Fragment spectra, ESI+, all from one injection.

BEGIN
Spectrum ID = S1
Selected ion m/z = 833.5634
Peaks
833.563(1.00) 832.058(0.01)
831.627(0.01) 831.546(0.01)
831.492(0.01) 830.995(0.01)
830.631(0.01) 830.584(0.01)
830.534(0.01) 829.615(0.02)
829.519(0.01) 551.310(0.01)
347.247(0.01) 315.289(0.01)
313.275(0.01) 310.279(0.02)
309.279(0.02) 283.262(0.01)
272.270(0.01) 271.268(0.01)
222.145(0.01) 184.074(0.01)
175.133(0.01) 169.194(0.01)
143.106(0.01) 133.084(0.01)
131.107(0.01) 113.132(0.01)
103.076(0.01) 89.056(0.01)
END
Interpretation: Low-mass fragments fit 169.194 C12H25+, 143.106 C8H15O2+, 113.132 C8H17+. It comes off at 7.4 min.

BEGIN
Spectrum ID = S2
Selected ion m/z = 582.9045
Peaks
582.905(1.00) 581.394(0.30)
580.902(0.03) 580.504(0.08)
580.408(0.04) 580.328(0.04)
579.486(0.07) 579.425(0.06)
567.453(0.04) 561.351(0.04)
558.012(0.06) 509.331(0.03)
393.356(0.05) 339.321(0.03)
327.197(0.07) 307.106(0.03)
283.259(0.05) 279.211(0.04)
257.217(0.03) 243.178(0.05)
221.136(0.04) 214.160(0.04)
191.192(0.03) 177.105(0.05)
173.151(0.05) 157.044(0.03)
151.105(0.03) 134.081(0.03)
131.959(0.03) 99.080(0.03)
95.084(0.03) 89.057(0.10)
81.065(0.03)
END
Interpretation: Low-mass fragments fit 134.081 C5H12NO3+, 99.080 C6H11O+. It comes off at 8.3 min.

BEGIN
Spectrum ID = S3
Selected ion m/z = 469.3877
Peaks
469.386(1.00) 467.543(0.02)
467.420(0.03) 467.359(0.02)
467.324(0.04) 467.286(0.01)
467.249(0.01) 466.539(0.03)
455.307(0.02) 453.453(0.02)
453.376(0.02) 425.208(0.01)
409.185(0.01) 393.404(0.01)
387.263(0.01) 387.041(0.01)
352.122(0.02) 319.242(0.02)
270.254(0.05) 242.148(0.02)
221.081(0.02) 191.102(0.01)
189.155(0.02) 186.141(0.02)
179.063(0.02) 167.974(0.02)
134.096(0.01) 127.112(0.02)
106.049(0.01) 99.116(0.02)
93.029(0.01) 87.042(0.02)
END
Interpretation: Tentative composition C26H54NaO5+. Another ion of the same compound would help confirm this. It comes off at 8.4 min.

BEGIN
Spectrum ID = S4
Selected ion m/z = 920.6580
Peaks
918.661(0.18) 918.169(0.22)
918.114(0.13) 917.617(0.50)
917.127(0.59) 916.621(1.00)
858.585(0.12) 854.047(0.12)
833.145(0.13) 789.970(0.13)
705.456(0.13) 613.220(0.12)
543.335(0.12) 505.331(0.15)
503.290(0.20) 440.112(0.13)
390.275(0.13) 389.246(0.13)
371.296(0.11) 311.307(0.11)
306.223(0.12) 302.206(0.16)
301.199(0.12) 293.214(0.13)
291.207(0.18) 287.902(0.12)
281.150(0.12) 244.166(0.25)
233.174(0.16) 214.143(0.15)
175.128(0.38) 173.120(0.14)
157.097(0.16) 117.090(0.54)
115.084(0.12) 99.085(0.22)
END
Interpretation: Low-mass fragments fit 157.097 C7H13N2O2+, 117.090 C6H13O2+. It comes off at 9.2 min.

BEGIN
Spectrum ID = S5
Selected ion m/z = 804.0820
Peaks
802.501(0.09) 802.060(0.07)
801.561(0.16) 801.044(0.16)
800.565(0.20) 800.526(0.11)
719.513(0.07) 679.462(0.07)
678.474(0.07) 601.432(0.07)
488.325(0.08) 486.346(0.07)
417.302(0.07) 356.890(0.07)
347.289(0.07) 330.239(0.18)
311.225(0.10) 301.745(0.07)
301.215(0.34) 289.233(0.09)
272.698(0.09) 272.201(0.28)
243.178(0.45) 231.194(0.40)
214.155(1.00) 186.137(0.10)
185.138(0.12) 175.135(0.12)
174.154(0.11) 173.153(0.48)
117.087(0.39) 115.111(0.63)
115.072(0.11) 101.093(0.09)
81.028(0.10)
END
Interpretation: Low-mass fragments fit 173.153 C10H21O2+, 115.111 C7H15O+. It comes off at 9.7 min.

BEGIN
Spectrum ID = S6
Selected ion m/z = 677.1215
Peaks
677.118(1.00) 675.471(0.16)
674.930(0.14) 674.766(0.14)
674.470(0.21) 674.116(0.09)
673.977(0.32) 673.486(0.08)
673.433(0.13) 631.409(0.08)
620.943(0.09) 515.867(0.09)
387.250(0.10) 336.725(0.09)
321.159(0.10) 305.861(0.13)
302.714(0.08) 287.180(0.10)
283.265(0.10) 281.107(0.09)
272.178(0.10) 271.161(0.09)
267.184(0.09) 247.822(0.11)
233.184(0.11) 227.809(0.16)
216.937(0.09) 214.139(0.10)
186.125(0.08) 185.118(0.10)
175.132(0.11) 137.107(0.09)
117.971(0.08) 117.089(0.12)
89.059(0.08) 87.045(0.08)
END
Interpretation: Low-mass fragments fit 137.107 C8H13N2+, 89.059 C4H9O2+. It comes off at 9.7 min.
